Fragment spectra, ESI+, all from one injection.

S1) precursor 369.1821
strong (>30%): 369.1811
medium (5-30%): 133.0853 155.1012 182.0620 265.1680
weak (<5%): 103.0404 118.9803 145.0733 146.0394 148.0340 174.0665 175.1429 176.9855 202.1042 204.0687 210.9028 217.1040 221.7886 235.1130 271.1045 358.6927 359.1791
Best ion formula, uncertain: C21H25N2O4+. A better scan would help confirm this. Eluted at 187 s.

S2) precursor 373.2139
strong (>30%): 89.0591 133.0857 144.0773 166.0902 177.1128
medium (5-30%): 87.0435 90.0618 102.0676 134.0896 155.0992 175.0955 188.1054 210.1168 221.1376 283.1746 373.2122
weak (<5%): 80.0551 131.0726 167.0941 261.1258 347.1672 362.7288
Probably not a sample metabolite as such: magnesium adduct ion, MgC11H33N4O8+. Eluted at 188 s.

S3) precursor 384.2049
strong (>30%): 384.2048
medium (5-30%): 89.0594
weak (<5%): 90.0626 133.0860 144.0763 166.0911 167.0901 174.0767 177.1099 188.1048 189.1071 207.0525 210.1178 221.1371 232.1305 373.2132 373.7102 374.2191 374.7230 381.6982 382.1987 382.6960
Fragments with one fitting formula: 89.0594 C4H9O2+. Commonly read as 89.0594 (polyethylene glycol unit), though other structures fit. No formula scored well. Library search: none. Eluted at 188 s.

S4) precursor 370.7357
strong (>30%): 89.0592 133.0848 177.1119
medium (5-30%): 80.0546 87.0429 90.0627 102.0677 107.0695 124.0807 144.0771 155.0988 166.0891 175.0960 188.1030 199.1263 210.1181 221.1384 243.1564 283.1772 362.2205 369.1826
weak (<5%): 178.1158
Fragments with one fitting formula: 107.0695 C4H11O3+, 89.0592 C4H9O2+, 87.0429 C4H7O2+. Commonly read as 89.0592 (polyethylene glycol unit), though other structures fit. No formula scored well. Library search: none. Eluted at 188 s.

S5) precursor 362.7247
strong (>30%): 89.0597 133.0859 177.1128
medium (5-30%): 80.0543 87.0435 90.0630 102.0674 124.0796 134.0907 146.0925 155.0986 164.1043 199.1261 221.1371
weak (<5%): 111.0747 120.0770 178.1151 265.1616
Fragments with one fitting formula: 89.0597 C4H9O2+, 87.0435 C4H7O2+. Commonly read as 89.0597 (polyethylene glycol unit), though other structures fit. No formula scored well. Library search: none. Eluted at 189 s.

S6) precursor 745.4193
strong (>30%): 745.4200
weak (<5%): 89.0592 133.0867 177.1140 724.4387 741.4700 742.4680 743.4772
Best ion formula, uncertain: C32H66NaO17+. A better scan would help confirm this. Eluted at 189 s.

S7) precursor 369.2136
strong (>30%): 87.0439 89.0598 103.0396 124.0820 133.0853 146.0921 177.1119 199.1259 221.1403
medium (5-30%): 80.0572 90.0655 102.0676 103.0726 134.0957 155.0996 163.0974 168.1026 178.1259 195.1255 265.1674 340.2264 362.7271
Probably not a sample metabolite as such: magnesium adduct ion, MgC15H36NO5Cl+. Eluted at 190 s.

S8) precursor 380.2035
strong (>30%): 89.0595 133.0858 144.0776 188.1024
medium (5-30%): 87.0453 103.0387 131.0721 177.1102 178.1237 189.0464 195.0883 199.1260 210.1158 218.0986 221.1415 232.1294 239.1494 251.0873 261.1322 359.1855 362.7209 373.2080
Fragments with one fitting formula: 103.0387 C4H7O3+, 89.0595 C4H9O2+. Commonly read as 89.0595 (polyethylene glycol unit), though other structures fit. No formula scored well. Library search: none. Eluted at 190 s.

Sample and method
Sample origin: Homo sapiens
Instrument: maXis impact HD
Extract: 90% ethanol-water
Material: stool (fecal swab)
Method: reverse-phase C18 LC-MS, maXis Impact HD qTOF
Project: American Gut Phase 1 - Metabolomics
MassIVE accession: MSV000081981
